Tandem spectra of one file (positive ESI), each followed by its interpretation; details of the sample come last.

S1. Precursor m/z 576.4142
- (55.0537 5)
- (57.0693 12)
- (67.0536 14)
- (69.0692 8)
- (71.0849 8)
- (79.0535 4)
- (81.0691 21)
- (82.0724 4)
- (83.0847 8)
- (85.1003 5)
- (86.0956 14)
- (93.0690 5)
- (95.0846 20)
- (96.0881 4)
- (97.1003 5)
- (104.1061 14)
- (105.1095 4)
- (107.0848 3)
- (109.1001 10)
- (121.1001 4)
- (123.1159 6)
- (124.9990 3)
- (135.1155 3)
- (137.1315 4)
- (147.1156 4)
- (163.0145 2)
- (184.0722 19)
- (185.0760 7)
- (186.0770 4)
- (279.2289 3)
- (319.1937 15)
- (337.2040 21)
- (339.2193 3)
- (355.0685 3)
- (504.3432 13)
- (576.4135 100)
By mass alone: 147.1156 C11H15+, 137.1315 C10H17+, 135.1155 C10H15+, 123.1159 C9H15+, 121.1001 C9H13+, 109.1001 C8H13+, 107.0848 C8H11+, 104.1061 C5H14NO+, 97.1003 C7H13+, 95.0846 C7H11+, 93.0690 C7H9+, 86.0956 C5H12N+, 85.1003 C6H13+, 83.0847 C6H11+, 81.0691 C6H9+, 79.0535 C6H7+, 71.0849 C5H11+, 69.0692 C5H9+, 67.0536 C5H7+, 57.0693 C4H9+, 55.0537 C4H7+. No confident formula. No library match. Retention 13.5 min.

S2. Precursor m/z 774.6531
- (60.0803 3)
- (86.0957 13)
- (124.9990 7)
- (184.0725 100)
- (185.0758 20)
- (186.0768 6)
Probably SM 39:1;O2, C44H89N2O6P, as [M+H]+. The selected precursor is its M+1 isotope peak. (p = 0.88). Retention 13.7 min.

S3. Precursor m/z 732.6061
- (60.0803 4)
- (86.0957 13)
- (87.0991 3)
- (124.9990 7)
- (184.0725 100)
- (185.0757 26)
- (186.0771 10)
Best ion formula, uncertain: C41H84N2O6P+. The selected precursor is its M+1 isotope peak. (p = 0.86). Retention 13.8 min.

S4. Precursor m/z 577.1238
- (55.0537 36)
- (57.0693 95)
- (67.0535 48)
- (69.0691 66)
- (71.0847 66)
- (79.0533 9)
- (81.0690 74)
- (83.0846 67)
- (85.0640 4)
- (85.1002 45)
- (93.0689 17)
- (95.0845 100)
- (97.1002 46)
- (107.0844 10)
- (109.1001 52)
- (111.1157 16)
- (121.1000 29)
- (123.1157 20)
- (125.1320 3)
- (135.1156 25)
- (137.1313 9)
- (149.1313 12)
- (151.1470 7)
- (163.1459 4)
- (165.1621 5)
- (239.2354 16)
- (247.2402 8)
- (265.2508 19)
By mass alone: 151.1470 C11H19+, 149.1313 C11H17+, 137.1313 C10H17+, 135.1156 C10H15+, 123.1157 C9H15+, 121.1000 C9H13+, 111.1157 C8H15+, 109.1001 C8H13+, 107.0844 C8H11+, 97.1002 C7H13+, 95.0845 C7H11+, 93.0689 C7H9+, 85.1002 C6H13+, 83.0846 C6H11+, 81.0690 C6H9+, 79.0533 C6H7+, 71.0847 C5H11+, 69.0691 C5H9+, 67.0535 C5H7+, 57.0693 C4H9+, 55.0537 C4H7+. No confident formula. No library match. Retention 14.6 min.

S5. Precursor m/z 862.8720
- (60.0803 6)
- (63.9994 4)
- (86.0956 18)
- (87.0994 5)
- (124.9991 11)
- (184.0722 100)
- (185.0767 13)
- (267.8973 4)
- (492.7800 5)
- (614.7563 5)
By mass alone: 86.0956 C5H12N+, 60.0803 C3H10N+. No confident formula. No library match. Retention 15.1 min.

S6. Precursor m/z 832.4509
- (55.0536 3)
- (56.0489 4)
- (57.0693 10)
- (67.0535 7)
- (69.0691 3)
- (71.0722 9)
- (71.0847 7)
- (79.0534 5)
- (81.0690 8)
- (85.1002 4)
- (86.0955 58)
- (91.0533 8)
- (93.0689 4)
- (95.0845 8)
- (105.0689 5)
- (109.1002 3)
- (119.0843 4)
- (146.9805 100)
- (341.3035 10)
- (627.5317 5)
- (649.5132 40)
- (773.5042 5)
By mass alone: 105.0689 C8H9+, 95.0845 C7H11+, 91.0533 C7H7+, 86.0955 C5H12N+, 81.0690 C6H9+, 71.0847 C5H11+, 67.0535 C5H7+, 57.0693 C4H9+. No confident formula. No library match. Retention 15.1 min.

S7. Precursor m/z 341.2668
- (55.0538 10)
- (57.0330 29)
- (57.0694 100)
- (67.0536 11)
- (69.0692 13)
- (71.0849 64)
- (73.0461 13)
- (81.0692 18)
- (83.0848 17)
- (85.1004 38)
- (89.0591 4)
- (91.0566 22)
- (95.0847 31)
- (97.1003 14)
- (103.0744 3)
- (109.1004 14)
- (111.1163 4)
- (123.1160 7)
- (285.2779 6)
Best ion formula, uncertain: C20H37O4+. This spectrum alone may not be enough to confirm it. (p = 0.63). Retention 15.3 min.
Fragment ions: m/z 55.0538 C4H7+ | m/z 57.0330 C3H5O+ | m/z 57.0694 C4H9+ | m/z 67.0536 C5H7+ | m/z 69.0692 C5H9+ | m/z 71.0849 C5H11+ | m/z 81.0692 C6H9+ | m/z 83.0848 C6H11+ | m/z 85.1004 C6H13+ | m/z 95.0847 C7H11+ | m/z 97.1003 C7H13+ | m/z 109.1004 C8H13+ | m/z 123.1160 C9H15+

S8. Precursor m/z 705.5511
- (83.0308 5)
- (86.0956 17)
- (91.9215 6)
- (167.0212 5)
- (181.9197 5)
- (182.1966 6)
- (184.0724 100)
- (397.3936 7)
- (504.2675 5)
Best ion formula, uncertain: C38H78N2O7P+. (p = 0.90). Retention 15.7 min.
Fragment ions: m/z 86.0956 C5H12N+ | m/z 167.0212 C3H8N2O4P+ | m/z 184.0724 C5H15NO4P+

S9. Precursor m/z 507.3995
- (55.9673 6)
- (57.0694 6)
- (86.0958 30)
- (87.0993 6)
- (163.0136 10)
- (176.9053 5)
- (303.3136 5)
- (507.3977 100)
By mass alone: 86.0958 C5H12N+, 57.0694 C4H9+. No confident formula. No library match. Retention 16.5 min.

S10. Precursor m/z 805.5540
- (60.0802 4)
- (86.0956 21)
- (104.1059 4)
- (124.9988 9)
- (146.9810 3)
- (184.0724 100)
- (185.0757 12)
[M+H]+ of PC 38:7, C46H78NO8P. The selected precursor is its M+1 isotope peak. (p = 0.92). Retention 16.5 min.

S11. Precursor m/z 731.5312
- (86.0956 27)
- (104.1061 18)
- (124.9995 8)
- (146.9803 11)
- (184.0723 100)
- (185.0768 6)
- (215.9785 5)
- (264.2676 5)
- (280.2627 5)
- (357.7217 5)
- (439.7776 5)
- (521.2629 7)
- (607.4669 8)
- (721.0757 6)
By mass alone: 104.1061 C5H14NO+, 86.0956 C5H12N+. No confident formula. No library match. Retention 16.8 min.

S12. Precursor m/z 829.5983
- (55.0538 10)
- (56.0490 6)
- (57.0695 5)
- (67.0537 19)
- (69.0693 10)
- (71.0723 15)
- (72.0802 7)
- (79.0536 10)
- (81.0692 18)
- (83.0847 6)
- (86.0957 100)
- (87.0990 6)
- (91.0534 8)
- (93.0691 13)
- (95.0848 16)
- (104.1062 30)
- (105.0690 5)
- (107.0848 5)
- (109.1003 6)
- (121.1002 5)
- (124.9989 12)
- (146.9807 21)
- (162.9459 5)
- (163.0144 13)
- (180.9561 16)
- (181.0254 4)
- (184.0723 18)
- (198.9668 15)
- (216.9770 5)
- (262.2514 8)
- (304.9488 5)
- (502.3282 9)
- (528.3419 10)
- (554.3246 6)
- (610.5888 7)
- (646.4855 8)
By mass alone: 121.1002 C9H13+, 109.1003 C8H13+, 107.0848 C8H11+, 105.0690 C8H9+, 104.1062 C5H14NO+, 95.0848 C7H11+, 93.0691 C7H9+, 91.0534 C7H7+, 86.0957 C5H12N+, 83.0847 C6H11+, 81.0692 C6H9+, 79.0536 C6H7+, 72.0802 C4H10N+, 69.0693 C5H9+, 67.0537 C5H7+, 57.0695 C4H9+, 56.0490 C3H6N+, 55.0538 C4H7+. No confident formula. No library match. Retention 17.5 min.

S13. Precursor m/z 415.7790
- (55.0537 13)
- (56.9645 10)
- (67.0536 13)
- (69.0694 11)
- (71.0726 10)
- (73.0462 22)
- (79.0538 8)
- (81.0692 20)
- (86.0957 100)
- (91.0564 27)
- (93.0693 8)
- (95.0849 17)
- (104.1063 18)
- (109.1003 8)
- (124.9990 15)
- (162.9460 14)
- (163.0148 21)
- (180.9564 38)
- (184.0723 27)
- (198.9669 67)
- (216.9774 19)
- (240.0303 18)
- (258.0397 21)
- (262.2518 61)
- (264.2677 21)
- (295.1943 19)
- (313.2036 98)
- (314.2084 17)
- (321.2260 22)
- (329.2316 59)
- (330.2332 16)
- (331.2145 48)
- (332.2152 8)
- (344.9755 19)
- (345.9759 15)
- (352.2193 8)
By mass alone: 109.1003 C8H13+, 104.1063 C5H14NO+, 95.0849 C7H11+, 93.0693 C7H9+, 86.0957 C5H12N+, 81.0692 C6H9+, 79.0538 C6H7+, 69.0694 C5H9+, 67.0536 C5H7+, 55.0537 C4H7+. No confident formula. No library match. Retention 17.5 min.

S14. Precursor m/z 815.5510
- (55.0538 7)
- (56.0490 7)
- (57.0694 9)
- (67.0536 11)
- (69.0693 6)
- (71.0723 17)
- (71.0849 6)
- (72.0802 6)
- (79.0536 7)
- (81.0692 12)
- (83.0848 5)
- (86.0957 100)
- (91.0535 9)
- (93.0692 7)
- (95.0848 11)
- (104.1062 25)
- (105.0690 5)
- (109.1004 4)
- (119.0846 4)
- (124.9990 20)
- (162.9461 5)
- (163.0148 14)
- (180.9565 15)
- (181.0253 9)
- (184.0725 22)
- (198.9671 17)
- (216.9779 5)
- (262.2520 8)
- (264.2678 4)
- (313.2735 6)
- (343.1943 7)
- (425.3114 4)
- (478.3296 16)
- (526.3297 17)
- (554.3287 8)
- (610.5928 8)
By mass alone: 104.1062 C5H14NO+, 95.0848 C7H11+, 93.0692 C7H9+, 91.0535 C7H7+, 86.0957 C5H12N+, 83.0848 C6H11+, 81.0692 C6H9+, 79.0536 C6H7+, 72.0802 C4H10N+, 71.0849 C5H11+, 69.0693 C5H9+, 67.0536 C5H7+, 57.0694 C4H9+, 56.0490 C3H6N+, 55.0538 C4H7+. No confident formula. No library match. Retention 17.5 min.

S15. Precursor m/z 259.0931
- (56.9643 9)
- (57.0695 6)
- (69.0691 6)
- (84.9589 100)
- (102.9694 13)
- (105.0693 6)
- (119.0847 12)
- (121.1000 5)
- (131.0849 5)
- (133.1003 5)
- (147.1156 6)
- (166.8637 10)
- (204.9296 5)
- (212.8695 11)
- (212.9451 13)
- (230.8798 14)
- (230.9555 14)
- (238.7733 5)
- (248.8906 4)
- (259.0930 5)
By mass alone: 147.1156 C11H15+, 119.0847 C9H11+, 105.0693 C8H9+, 69.0691 C5H9+, 57.0695 C4H9+. No confident formula. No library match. Retention 17.7 min.

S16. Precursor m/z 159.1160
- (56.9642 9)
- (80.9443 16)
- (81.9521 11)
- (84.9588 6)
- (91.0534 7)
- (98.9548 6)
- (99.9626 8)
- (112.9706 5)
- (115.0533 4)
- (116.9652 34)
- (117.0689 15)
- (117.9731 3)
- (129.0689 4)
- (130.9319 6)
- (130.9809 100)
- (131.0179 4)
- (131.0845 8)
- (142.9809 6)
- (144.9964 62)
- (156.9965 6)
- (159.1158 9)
The ion is C12H15+. May be an in-source fragment. Some main peaks are unassigned, so the spectrum may be mixed. Retention 19.6 min.

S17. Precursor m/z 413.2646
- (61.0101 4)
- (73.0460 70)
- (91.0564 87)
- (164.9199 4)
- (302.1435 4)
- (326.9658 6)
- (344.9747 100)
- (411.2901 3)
The ion is C24H38NaO4+. A better scan would help confirm this. Some main peaks are unassigned, so the spectrum may be mixed. Retention 21.6 min.

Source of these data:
Organism: Homo sapiens
Mass spectrometer: Orbitrap Fusion Lumos
Preparation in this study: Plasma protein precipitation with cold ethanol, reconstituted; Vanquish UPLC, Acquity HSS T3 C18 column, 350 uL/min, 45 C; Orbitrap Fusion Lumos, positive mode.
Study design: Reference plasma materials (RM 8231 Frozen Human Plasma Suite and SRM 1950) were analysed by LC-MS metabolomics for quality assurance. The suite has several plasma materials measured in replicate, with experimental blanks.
Method: C18 HSS T3, positive mode
Extract: cold ethanol protein precipitation
Group: suite 2 material A
Material: plasma (NIST RM 8231 suite)
Study: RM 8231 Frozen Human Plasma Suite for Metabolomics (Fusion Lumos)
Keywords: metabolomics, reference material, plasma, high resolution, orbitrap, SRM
